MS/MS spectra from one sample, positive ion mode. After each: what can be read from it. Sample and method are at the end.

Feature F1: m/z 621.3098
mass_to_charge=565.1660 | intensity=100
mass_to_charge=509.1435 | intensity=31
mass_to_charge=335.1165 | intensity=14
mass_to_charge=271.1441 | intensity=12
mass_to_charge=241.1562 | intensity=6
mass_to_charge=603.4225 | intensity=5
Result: The ion is C33H51O7P2+. This scan alone may not settle the call. Some main peaks are unassigned, so the spectrum may be mixed. Elutes at 785 s.

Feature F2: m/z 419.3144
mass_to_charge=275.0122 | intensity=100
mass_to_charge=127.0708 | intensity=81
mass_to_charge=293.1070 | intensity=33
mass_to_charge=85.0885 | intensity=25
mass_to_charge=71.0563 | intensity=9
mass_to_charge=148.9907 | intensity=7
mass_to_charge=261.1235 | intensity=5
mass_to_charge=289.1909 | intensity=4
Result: The ion is C26H43O4+. This scan alone may not settle the call. Some main peaks are unassigned, so the spectrum may be mixed. Elutes at 787 s.

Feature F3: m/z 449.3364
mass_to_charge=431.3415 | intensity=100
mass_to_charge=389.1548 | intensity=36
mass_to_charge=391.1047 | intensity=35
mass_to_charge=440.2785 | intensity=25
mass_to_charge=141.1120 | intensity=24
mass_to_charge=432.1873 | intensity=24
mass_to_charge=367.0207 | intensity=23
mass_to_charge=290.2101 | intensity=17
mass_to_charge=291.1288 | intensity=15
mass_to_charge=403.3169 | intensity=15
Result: Best ion formula, uncertain: C26H45N2O4+. This scan alone may not settle the call. Some main peaks are unassigned, so the spectrum may be mixed. Elutes at 791 s.

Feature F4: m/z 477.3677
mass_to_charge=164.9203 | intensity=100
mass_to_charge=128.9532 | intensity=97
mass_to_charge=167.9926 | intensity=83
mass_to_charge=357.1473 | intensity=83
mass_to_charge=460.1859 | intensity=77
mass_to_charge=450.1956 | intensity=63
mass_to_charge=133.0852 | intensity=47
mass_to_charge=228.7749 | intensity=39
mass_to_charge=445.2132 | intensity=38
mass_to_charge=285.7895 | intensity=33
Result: Best ion formula, uncertain: C28H49N2O4+. This scan alone may not settle the call. Elutes at 792 s.

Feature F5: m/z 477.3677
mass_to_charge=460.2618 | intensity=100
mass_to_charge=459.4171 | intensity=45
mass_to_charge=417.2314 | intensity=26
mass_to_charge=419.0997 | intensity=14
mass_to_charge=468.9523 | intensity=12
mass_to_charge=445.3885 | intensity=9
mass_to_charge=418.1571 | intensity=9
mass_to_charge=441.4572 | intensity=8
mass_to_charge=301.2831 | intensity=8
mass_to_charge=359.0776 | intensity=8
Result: Best ion formula, uncertain: C28H49N2O4+. This scan alone may not settle the call. Some main peaks are unassigned, so the spectrum may be mixed. Elutes at 793 s.

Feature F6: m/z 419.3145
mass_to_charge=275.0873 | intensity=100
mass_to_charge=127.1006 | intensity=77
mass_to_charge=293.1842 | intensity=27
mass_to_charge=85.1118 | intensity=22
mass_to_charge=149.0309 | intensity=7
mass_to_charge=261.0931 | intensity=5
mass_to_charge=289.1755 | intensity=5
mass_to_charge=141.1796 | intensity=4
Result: The ion is C26H43O4+. This scan alone may not settle the call. Some main peaks are unassigned, so the spectrum may be mixed. Elutes at 799 s.

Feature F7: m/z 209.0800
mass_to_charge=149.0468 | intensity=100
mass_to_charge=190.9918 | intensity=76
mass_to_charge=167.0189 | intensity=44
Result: Best ion formula, uncertain: C11H13O4+. Some main peaks are unassigned, so the spectrum may be mixed. Elutes at 802 s.

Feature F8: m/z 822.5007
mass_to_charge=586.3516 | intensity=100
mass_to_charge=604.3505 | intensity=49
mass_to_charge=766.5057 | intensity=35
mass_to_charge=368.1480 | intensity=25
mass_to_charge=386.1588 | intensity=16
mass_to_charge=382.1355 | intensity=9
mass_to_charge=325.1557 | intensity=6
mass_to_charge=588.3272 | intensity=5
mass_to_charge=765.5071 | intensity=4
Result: Ion C48H69N3NaO7+, likely [M+Na]+ of C48H69N3O7; structure open. This scan alone may not settle the call. Elutes at 808 s.
Peak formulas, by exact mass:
  325.1557 = C22H22NaO+
  368.1480 = C21H22NO5+
  382.1355 = C18H21N3NaO5+
  386.1588 = C21H24NO6+
  586.3516 = C37H48NO5+
  588.3272 = C34H47NNaO6+
  604.3505 = C37H47N3NaO3+
Possible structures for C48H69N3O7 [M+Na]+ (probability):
  CC(C)(C)c1cc(Cn2c(=O)n(Cc3cc(C(C)(C)C)c(O)c(C(C)(C)C)c3)c(=O)n(Cc3cc(C(C)(C)C)c(O)c(C(C)(C)CO)c3)c2=O)cc(C(C)(C)C)c1O (in silico) 0.05
  CC(C)(C)c1cc(Cn2c(=O)n(Cc3cc(C(C)(C)C)c(O)c(C(C)(C)C)c3)c(=O)n(C(O)c3cc(C(C)(C)C)c(O)c(C(C)(C)C)c3)c2=O)cc(C(C)(C)C)c1O (in silico) 0.03
  CC(C)(C)c1cc(Cn2c(=O)n(Cc3cc(C(C)(C)C)c(O)c(C(C)(C)C)c3)c(=O)n(Cc3cc(C(C)(C)C)c(O)c(C(C)(C)C)c3O)c2=O)cc(C(C)(C)C)c1O (in silico) 0.03
  other 0.89

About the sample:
Species: Homo sapiens
Acquired on: LTQ Velos ETD
Clinical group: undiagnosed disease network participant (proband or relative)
Material: blood plasma
Method: LC-MS/MS lipidomics, positive mode
Project: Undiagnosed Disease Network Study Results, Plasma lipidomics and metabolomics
